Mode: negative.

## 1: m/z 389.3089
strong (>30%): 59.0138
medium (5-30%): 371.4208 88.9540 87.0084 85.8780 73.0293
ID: Formula candidates: C22H45O3S-, score 0.32. The spectrum may be mixed. Eluted at 568 s. Energy setting: 30.

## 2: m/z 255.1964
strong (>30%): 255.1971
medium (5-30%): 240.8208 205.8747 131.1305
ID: Ion formula probably C15H27O3-. This scan alone may not settle the call. The spectrum may be mixed. Eluted at 571 s. Energy setting: 30.

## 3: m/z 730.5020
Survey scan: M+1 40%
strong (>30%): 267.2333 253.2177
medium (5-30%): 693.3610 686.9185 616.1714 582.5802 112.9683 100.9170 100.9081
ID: Formula candidates: C39H73NO9P-, score 0.61. If right, neutral C39H74NO9P, [M-H]-. Under C39H73NO9P-: fragments: 267.2333 C17H31O2-, 253.2177 C16H29O2-. Eluted at 570 s. Energy setting: 30.

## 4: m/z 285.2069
strong (>30%): 285.2078 [precursor] 59.0139 [C2H3O2-]
medium (5-30%): 253.9935 87.0085 [C3H3O3- (loss of C13H26O)]
ID: C16H29O4-; most likely C16H30O4 as [M-H]-. No structure assigned. Confidence 0.73. The spectrum may be mixed. Eluted at 570 s. Energy setting: 30.

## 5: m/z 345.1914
strong (>30%): 87.0088 [C3H3O3-] 59.0138 [C2H3O2-]
medium (5-30%): 131.0163 75.0625
ID: Ion formula probably C17H29O7-. Confidence 0.75. The spectrum may be mixed. Eluted at 570 s. Energy setting: 30.

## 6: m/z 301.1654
strong (>30%): 59.0139 [C2H3O2-]
medium (5-30%): 233.7771 169.0834 167.8107 120.8414 107.8476 99.0452 [C5H7O2-] 87.0089 [C3H3O3-]
ID: Composition C15H25O6-; not identified further. This scan alone may not settle the call. Confidence 0.97. The spectrum may be mixed. Eluted at 568 s. Energy setting: 30.

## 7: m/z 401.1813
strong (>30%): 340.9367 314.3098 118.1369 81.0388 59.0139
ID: Ion formula probably C19H29O9-. Much of the strong signal is not assigned to this ion. The spectrum may be mixed. Eluted at 570 s. Energy setting: 30.

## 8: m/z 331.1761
strong (>30%): 59.0137 [C2H3O2-]
medium (5-30%): 231.7729 145.8401 87.0706 59.0104
ID: Composition C16H27O7-; not identified further. This scan alone may not settle the call. Confidence 0.94. The spectrum may be mixed. Eluted at 568 s. Energy setting: 30.

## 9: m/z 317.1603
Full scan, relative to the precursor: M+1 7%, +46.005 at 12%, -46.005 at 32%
strong (>30%): 294.9301 253.2704 99.0454 [C5H7O2-] 59.0139 [C2H3O2-] 57.0346 [C3H5O-]
ID: Ion formula probably C15H25O7-. Confidence 0.80. Eluted at 568 s. Energy setting: 30.

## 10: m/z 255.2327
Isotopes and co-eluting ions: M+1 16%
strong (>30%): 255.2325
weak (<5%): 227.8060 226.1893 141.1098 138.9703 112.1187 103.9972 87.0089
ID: Ion formula probably C16H31O2-. May be an in-source fragment. Eluted at 569 s. Energy setting: 30.

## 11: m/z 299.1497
strong (>30%): 299.1498 [precursor] 87.0090 [C3H3O3-] 82.1000
ID: Composition C15H23O6-; not identified further. This scan alone may not settle the call. Confidence 0.96. The spectrum may be mixed. Eluted at 570 s. Energy setting: 30.

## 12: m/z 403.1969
strong (>30%): 59.0137 [C2H3O2-]
medium (5-30%): 298.6943 197.1886 97.0661 [C6H9O-] 66.8850 57.0347 [C3H5O-] 51.9526 50.9010
ID: Ion formula probably C19H31O9-. Confidence 0.65. The spectrum may be mixed. Eluted at 570 s. Energy setting: 30.

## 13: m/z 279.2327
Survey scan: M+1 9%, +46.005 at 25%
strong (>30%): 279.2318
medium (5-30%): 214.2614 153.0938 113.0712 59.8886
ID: Ion formula probably C18H31O2-. This scan alone may not settle the call. Eluted at 568 s. Energy setting: 30.

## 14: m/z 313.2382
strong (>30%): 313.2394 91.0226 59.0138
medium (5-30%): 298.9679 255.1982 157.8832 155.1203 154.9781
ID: Ion formula probably C18H33O4-. The spectrum may be mixed. Eluted at 570 s. Energy setting: 30.

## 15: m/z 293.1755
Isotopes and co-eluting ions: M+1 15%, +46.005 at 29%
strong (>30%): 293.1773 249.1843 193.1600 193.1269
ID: C17H25O4-; most likely C17H26O4 as [M-H]-. No structure assigned. Eluted at 570 s. Energy setting: 30.

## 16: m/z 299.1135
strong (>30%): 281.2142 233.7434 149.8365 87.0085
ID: Ion formula probably C14H19O7-. This scan alone may not settle the call. The spectrum may be mixed. Eluted at 569 s. Energy setting: 30.

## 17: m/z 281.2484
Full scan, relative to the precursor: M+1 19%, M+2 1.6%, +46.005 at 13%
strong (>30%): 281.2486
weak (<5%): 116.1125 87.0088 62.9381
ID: Ion formula probably C18H33O2-. May be an in-source fragment. Eluted at 570 s. Energy setting: 30.

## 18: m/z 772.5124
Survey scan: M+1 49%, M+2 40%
strong (>30%): 279.2327 [C18H31O2-] 267.2326 [C17H31O2-]
medium (5-30%): 772.5173 [precursor] 567.1933 555.8353 489.8690 455.1144 380.1251 321.0852 293.2147 [C21H27N-•] 281.2528 255.2334 [C16H31O2-]
ID: C41H75NO10P-; most likely C41H76NO10P as [M-H]-. No structure assigned. Confidence 0.79. Eluted at 571 s. Energy setting: 30.
Ranked candidates for C41H76NO10P [M-H]-: CCCCCC=CCC=CCCCCCCCC(=O)OC(COC(=O)CCCCCCCCCCCCCCC)COP(=O)(O)OCCNCC(=O)O, p=15% | not listed, p=85%

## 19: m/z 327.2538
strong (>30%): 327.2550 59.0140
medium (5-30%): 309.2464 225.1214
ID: Composition C19H35O4-; not identified further. The spectrum may be mixed. Eluted at 570 s. Energy setting: 30.

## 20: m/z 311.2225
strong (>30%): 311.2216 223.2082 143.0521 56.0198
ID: Composition C18H31O4-; not identified further. This scan alone may not settle the call. The spectrum may be mixed. Eluted at 569 s. Energy setting: 30.

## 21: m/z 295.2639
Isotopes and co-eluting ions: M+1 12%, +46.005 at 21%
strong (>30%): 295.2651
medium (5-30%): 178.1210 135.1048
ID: Composition C19H35O2-; not identified further. This scan alone may not settle the call. Eluted at 568 s. Energy setting: 30.

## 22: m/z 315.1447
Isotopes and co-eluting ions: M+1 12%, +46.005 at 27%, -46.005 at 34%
strong (>30%): 315.1445 [precursor] 87.0086 [C3H3O3-] 59.0137 [C2H3O2-]
medium (5-30%): 143.8604
ID: Composition C15H23O7-; not identified further. This scan alone may not settle the call. Confidence 0.96. Eluted at 568 s. Energy setting: 30.

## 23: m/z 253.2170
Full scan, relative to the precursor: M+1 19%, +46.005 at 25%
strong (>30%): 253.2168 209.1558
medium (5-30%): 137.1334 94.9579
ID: Composition C16H29O2-; not identified further. This scan alone may not settle the call. Eluted at 570 s. Energy setting: 30.

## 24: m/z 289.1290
strong (>30%): 59.0137 [C2H3O2-]
medium (5-30%): 289.1262 [precursor] 228.9743 89.0986
ID: Composition C13H21O7-; not identified further. This scan alone may not settle the call. Confidence 0.93. The spectrum may be mixed. Eluted at 570 s. Energy setting: 30.

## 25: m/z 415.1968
strong (>30%): 87.0090 [C3H3O3-] 59.0138 [C2H3O2-]
medium (5-30%): 151.9387 92.9703
ID: Ion formula probably C20H31O9-. Confidence 0.88. The spectrum may be mixed. Eluted at 569 s. Energy setting: 30.

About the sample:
Organism: Caenorhabditis elegans
MS platform: Thermo Orbitrap ID-X Tribrid
Sample: genotype: wild type; method: negative mode lipidomics, C18; material: whole worms (day 1 adults); medium: NGM plates with OP50, 51 mM NaCl; time: day 1 adult; sample source: C.Elegans tissue
Data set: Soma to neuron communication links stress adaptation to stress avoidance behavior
